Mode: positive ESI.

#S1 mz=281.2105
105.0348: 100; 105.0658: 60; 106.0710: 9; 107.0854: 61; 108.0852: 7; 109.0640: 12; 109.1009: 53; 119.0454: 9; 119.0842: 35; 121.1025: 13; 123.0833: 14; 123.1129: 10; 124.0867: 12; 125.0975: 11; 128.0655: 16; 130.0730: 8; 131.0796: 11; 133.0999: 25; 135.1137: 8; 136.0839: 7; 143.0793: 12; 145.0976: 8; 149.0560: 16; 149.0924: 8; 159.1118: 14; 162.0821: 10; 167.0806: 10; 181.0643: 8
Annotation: Ion formula probably C17H29O3+. Another ion of the same compound would help confirm this. Retention 2059 s.

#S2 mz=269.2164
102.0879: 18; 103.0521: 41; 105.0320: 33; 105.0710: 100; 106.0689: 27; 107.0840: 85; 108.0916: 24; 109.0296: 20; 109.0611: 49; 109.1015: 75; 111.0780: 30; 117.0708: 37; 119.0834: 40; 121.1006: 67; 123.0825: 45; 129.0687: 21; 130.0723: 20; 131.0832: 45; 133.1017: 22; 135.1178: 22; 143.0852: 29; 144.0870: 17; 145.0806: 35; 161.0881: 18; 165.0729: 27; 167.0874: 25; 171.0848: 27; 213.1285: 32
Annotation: No formula scored well. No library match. Retention 2061 s.

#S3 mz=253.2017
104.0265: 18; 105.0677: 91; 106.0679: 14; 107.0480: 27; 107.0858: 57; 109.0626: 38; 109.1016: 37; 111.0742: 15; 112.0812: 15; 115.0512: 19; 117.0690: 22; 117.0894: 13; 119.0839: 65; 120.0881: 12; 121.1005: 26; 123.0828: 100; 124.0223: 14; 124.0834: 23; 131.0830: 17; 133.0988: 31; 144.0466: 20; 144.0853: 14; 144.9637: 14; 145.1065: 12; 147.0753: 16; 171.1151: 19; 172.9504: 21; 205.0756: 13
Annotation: No formula scored well. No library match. Retention 2064 s.

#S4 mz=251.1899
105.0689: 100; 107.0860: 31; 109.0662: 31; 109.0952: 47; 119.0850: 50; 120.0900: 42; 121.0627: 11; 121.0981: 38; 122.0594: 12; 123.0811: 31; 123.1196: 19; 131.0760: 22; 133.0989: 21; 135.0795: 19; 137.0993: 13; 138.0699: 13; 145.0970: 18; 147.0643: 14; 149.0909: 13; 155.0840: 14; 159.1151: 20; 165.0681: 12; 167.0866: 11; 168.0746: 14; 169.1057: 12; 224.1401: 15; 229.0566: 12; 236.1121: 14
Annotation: No formula scored well. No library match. Retention 2065 s.

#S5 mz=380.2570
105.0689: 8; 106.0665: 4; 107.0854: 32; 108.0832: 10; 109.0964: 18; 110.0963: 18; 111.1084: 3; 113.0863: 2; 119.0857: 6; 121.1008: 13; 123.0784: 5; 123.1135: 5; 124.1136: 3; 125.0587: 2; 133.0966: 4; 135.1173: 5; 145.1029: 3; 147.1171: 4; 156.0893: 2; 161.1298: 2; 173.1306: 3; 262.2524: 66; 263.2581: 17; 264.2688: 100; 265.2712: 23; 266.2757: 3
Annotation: By mass alone: 121.1008 C9H13+, 119.0857 C9H11+, 110.0963 C7H12N+, 107.0854 C8H11+. No formula scored well. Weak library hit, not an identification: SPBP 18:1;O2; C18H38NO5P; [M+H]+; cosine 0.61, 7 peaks. Retention 2068 s.

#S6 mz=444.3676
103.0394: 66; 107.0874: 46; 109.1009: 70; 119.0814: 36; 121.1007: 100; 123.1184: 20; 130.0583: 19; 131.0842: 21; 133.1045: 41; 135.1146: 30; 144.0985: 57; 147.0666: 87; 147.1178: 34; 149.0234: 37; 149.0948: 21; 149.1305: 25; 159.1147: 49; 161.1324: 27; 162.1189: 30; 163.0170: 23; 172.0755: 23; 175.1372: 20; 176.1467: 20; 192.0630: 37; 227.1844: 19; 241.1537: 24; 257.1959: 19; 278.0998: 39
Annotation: Ion formula probably C25H50NO5+. Another ion of the same compound would help confirm this. Much of the strong signal is not assigned to this ion. Retention 2069 s.

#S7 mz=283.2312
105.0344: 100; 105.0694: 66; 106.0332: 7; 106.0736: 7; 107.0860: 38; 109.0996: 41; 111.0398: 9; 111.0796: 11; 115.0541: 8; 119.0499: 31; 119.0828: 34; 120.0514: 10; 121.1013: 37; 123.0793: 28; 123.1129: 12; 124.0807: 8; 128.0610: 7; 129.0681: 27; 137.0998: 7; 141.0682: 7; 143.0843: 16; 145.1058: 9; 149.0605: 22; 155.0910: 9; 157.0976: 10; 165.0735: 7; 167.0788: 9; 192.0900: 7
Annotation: No formula scored well. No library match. Retention 2070 s.

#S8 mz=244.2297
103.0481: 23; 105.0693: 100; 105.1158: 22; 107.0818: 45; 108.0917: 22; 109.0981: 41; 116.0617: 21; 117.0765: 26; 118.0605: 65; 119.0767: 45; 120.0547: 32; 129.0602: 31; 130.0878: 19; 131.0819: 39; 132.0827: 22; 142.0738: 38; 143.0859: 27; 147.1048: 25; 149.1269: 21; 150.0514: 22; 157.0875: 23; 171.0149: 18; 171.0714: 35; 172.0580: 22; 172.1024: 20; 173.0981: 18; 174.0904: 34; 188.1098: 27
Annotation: No formula scored well. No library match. Retention 2074 s.

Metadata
Listed for the study as a whole: rat, mouse
MS platform: 6530 QTOF/MS
Preparation in this study: Plasma samples from orally dosed animals analysed by LC-MS/MS on an Agilent 6530 QTOF.
Sample metadata: material: plasma; time: 4 h
Dataset: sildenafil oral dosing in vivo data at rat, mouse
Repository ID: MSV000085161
